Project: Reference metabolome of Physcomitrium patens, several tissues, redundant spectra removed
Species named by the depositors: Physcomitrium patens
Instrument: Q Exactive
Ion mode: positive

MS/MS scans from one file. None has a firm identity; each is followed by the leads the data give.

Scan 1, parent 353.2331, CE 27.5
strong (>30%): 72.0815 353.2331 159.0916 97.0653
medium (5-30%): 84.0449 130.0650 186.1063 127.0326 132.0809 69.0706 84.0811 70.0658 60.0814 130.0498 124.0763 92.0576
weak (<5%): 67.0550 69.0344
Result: Tentative formulas, best first: C21H29N4O+ 0.50. Under C21H29N4O+: fragments: 159.0916 C10H11N2+, 132.0809 C9H10N+, 130.0650 C9H8N+, 124.0763 C7H10NO+, 97.0653 C6H9O+, 84.0811 C5H10N+, 84.0449 C4H6NO+, 72.0815 C4H10N+, 70.0658 C4H8N+, 69.0706 C5H9+, 69.0344 C4H5O+, 67.0550 C5H7+, 60.0814 C3H10N+.

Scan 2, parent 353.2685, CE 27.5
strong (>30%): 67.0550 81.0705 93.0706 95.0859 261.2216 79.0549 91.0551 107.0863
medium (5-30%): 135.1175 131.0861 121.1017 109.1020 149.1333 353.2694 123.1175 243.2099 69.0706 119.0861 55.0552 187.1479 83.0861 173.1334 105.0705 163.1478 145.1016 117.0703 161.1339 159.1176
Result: Tentatively the lipid MG 18:3 (C21H36O4, [M+H]+).
Fragment ions: m/z 55.0552 C4H7+; m/z 67.0550 C5H7+; m/z 69.0706 C5H9+; m/z 79.0549 C6H7+; m/z 81.0705 C6H9+; m/z 83.0861 C6H11+; m/z 91.0551 C7H7+; m/z 93.0706 C7H9+; m/z 95.0859 C7H11+; m/z 105.0705 C8H9+; m/z 107.0863 C8H11+; m/z 109.1020 C8H13+; m/z 117.0703 C9H9+; m/z 119.0861 C9H11+; m/z 121.1017 C9H13+; m/z 123.1175 C9H15+; m/z 131.0861 C10H11+; m/z 135.1175 C10H15+; m/z 145.1016 C11H13+; m/z 149.1333 C11H17+; m/z 159.1176 C12H15+; m/z 163.1478 C12H19+; m/z 173.1334 C13H17+; m/z 187.1479 C14H19+; m/z 261.2216 C18H29O+; m/z 353.2694 C21H37O4+ (precursor)

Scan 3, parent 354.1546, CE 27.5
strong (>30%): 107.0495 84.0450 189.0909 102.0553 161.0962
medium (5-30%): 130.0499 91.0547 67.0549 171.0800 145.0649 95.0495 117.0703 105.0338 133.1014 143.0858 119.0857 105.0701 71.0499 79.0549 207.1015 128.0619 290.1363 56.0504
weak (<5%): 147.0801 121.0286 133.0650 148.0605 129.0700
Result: C17H24NO7+; most likely C17H23NO7 as [M+H]+. No structure assigned. Class: Carboxylic acids and derivatives.
Fragment ions: m/z 56.0504 C3H6N+; m/z 67.0549 C5H7+; m/z 71.0499 C4H7O+; m/z 79.0549 C6H7+; m/z 84.0450 C4H6NO+; m/z 91.0547 C7H7+; m/z 95.0495 C6H7O+; m/z 102.0553 C4H8NO2+; m/z 105.0338 C7H5O+; m/z 105.0701 C8H9+; m/z 107.0495 C7H7O+; m/z 117.0703 C9H9+; m/z 119.0857 C9H11+; m/z 121.0286 C7H5O2+; m/z 130.0499 C5H8NO3+; m/z 133.0650 C9H9O+; m/z 133.1014 C10H13+; m/z 143.0858 C11H11+; m/z 145.0649 C10H9O+; m/z 147.0801 C10H11O+; m/z 148.0605 C5H10NO4+; m/z 161.0962 C11H13O+; m/z 171.0800 C12H11O+; m/z 189.0909 C12H13O2+; m/z 207.1015 C12H15O3+

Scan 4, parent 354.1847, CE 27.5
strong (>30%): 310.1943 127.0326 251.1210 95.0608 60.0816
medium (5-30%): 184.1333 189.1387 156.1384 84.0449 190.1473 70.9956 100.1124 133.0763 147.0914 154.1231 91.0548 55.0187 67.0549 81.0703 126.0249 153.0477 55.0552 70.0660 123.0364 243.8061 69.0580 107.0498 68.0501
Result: Small ions: 156.1384 C9H18NO+, 154.1231 C9H16NO+, 133.0763 C8H9N2+, 107.0498 C7H7O+, 100.1124 C6H14N+, 95.0608 C5H7N2+, 91.0548 C7H7+, 84.0449 C4H6NO+, 81.0703 C6H9+, 68.0501 C4H6N+. Commonly read as 84.0449 (glutamate or glutamine fragment), though other structures fit.

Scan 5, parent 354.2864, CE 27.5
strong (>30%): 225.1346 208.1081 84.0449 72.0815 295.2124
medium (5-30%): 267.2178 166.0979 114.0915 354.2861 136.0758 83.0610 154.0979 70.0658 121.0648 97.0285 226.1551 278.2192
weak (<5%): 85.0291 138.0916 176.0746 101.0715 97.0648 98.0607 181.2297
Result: Tentative formulas, best first: C18H36N5O2+ 0.16. Small ions: 166.0979 C8H12N3O+, 154.0979 C7H12N3O+, 136.0758 C8H10NO+, 121.0648 C8H9O+, 114.0915 C6H12NO+, 97.0285 C5H5O2+, 84.0449 C4H6NO+, 83.0610 C4H7N2+, 70.0658 C4H8N+. Commonly read as 84.0449 (glutamate or glutamine fragment), though other structures fit.

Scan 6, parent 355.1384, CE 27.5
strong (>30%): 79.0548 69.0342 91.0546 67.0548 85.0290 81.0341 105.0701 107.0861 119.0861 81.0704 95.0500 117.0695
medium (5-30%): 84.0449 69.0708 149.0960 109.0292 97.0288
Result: C17H23O8+; most likely C17H22O8 as [M+H]+. No structure assigned.
Fragment ions: m/z 67.0548 C5H7+; m/z 69.0342 C4H5O+; m/z 69.0708 C5H9+; m/z 79.0548 C6H7+; m/z 81.0341 C5H5O+; m/z 81.0704 C6H9+; m/z 85.0290 C4H5O2+; m/z 91.0546 C7H7+; m/z 95.0500 C6H7O+; m/z 97.0288 C5H5O2+; m/z 105.0701 C8H9+; m/z 107.0861 C8H11+; m/z 109.0292 C6H5O2+; m/z 117.0695 C9H9+; m/z 119.0861 C9H11+; m/z 149.0960 C10H13O+

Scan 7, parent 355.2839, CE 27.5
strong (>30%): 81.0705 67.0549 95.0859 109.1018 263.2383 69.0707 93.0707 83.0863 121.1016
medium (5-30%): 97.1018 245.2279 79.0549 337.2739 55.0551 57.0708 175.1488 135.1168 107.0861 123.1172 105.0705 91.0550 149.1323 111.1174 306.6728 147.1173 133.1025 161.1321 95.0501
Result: C21H39O4+; most likely C21H38O4 as [M+H]+. No structure assigned.
Fragment ions: m/z 55.0551 C4H7+; m/z 57.0708 C4H9+; m/z 67.0549 C5H7+; m/z 69.0707 C5H9+; m/z 79.0549 C6H7+; m/z 81.0705 C6H9+; m/z 83.0863 C6H11+; m/z 91.0550 C7H7+; m/z 93.0707 C7H9+; m/z 95.0501 C6H7O+; m/z 95.0859 C7H11+; m/z 97.1018 C7H13+; m/z 105.0705 C8H9+; m/z 107.0861 C8H11+; m/z 109.1018 C8H13+; m/z 111.1174 C8H15+; m/z 121.1016 C9H13+; m/z 123.1172 C9H15+; m/z 135.1168 C10H15+; m/z 147.1173 C11H15+; m/z 149.1323 C11H17+; m/z 161.1321 C12H17+; m/z 175.1488 C13H19+; m/z 263.2383 C18H31O+; m/z 337.2739 C21H37O3+

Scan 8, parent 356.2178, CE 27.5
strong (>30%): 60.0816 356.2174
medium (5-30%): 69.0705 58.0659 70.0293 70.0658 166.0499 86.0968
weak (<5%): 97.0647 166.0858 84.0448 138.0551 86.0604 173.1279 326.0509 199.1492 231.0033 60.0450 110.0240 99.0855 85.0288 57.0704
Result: Ion formula probably C17H30N3O5+. This spectrum alone may not be enough to confirm it.
Fragment ions: m/z 58.0659 C3H8N+; m/z 60.0816 C3H10N+; m/z 69.0705 C5H9+; m/z 70.0293 C3H4NO+; m/z 70.0658 C4H8N+; m/z 84.0448 C4H6NO+; m/z 86.0604 C4H8NO+; m/z 86.0968 C5H12N+; m/z 97.0647 C6H9O+; m/z 138.0551 C7H8NO2+; m/z 166.0499 C8H8NO3+; m/z 166.0858 C9H12NO2+; m/z 173.1279 C8H17N2O2+; m/z 356.2174 C17H30N3O5+ (precursor)

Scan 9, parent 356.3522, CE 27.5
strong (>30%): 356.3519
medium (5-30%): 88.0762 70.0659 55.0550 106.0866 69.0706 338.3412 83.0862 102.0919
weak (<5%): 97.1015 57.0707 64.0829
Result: [M+H]+ of C22H45NO2; probably n-oleyldiethanolamine, CCCCCCCCC=CCCCCCCCCN(CCO)CCO or a near isomer.
Ranked candidates for C22H45NO2 [M+H]+: n-oleyldiethanolamine, CCCCCCCCC=CCCCCCCCCN(CCO)CCO, p=72%; none of these, p=28%
Fragment ions: m/z 55.0550 C4H7+; m/z 57.0707 C4H9+; m/z 69.0706 C5H9+; m/z 70.0659 C4H8N+; m/z 83.0862 C6H11+; m/z 88.0762 C4H10NO+; m/z 97.1015 C7H13+; m/z 102.0919 C5H12NO+; m/z 106.0866 C4H12NO2+; m/z 356.3519 C22H46NO2+ (precursor)

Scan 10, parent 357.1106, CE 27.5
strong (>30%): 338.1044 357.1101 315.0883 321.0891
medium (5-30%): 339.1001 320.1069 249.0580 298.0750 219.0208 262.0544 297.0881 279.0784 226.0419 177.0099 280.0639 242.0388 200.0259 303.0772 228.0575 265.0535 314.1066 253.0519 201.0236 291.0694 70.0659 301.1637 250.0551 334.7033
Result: Losses from the precursor: H2O to 339.1001, 2 H2O to 321.0891.

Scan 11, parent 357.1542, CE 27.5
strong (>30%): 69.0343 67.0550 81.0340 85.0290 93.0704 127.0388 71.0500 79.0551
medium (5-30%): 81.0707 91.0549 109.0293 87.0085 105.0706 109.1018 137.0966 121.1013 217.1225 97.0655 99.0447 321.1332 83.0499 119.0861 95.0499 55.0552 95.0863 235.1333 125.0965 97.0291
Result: Ion formula probably C17H25O8+.
Fragment ions: m/z 55.0552 C4H7+; m/z 67.0550 C5H7+; m/z 69.0343 C4H5O+; m/z 71.0500 C4H7O+; m/z 79.0551 C6H7+; m/z 81.0340 C5H5O+; m/z 81.0707 C6H9+; m/z 83.0499 C5H7O+; m/z 85.0290 C4H5O2+; m/z 87.0085 C3H3O3+; m/z 91.0549 C7H7+; m/z 93.0704 C7H9+; m/z 95.0499 C6H7O+; m/z 95.0863 C7H11+; m/z 97.0291 C5H5O2+; m/z 97.0655 C6H9O+; m/z 99.0447 C5H7O2+; m/z 105.0706 C8H9+; m/z 109.0293 C6H5O2+; m/z 109.1018 C8H13+; m/z 119.0861 C9H11+; m/z 121.1013 C9H13+; m/z 125.0965 C8H13O+; m/z 127.0388 C6H7O3+; m/z 137.0966 C9H13O+; m/z 217.1225 C14H17O2+; m/z 235.1333 C14H19O3+; m/z 321.1332 C17H21O6+

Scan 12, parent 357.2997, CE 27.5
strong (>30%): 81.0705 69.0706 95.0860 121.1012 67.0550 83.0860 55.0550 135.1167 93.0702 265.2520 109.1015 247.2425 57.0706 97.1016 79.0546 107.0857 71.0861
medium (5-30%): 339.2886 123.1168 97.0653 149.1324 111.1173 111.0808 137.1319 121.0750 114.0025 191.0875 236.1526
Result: Tentatively the lipid MG 18:1 (C21H40O4, [M+H]+).
Fragment ions: m/z 55.0550 C4H7+; m/z 57.0706 C4H9+; m/z 67.0550 C5H7+; m/z 69.0706 C5H9+; m/z 71.0861 C5H11+; m/z 79.0546 C6H7+; m/z 81.0705 C6H9+; m/z 83.0860 C6H11+; m/z 93.0702 C7H9+; m/z 95.0860 C7H11+; m/z 97.0653 C6H9O+; m/z 97.1016 C7H13+; m/z 107.0857 C8H11+; m/z 109.1015 C8H13+; m/z 111.0808 C7H11O+; m/z 111.1173 C8H15+; m/z 121.1012 C9H13+; m/z 123.1168 C9H15+; m/z 135.1167 C10H15+; m/z 137.1319 C10H17+; m/z 149.1324 C11H17+; m/z 247.2425 C18H31+

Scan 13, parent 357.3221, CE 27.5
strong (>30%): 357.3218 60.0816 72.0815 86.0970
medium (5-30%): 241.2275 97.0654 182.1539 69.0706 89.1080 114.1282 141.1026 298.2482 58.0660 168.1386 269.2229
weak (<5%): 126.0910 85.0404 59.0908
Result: Small ions: 168.1386 C10H18NO+, 141.1026 C7H13N2O+, 114.1282 C7H16N+, 97.0654 C6H9O+, 89.1080 C4H13N2+, 86.0970 C5H12N+. Commonly read as 86.0970 (leucine or isoleucine immonium), though other structures fit.

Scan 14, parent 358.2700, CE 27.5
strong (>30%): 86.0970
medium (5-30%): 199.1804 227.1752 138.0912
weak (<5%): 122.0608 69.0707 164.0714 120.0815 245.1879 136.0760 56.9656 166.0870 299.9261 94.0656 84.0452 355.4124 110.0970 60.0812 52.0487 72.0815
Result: C18H36N3O4+; most likely C18H35N3O4 as [M+H]+. No structure assigned.
Ranked candidates for C18H35N3O4 [M+H]+: Leu-leu-leu, CC(C)CC(N)C(=O)NC(CC(C)C)C(=O)NC(CC(C)C)C(=O)O, p=15%; Ile-Ile-Ile, CCC(C)C(N)C(=O)NC(C(=O)NC(C(=O)O)C(C)CC)C(C)CC, p=4%; none of these, p=81%
Fragment ions: m/z 69.0707 C5H9+; m/z 86.0970 C5H12N+; m/z 122.0608 C7H8NO+; m/z 138.0912 C8H12NO+; m/z 199.1804 C11H23N2O+; m/z 227.1752 C12H23N2O2+

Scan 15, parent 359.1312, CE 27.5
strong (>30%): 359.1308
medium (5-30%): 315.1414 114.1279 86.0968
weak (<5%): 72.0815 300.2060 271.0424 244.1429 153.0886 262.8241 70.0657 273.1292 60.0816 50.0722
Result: Losses from the precursor: CO2 to 315.1414. Small ions: 114.1279 C7H16N+, 86.0968 C5H12N+, 70.0657 C4H8N+. Commonly read as 86.0968 (leucine or isoleucine immonium), though other structures fit.
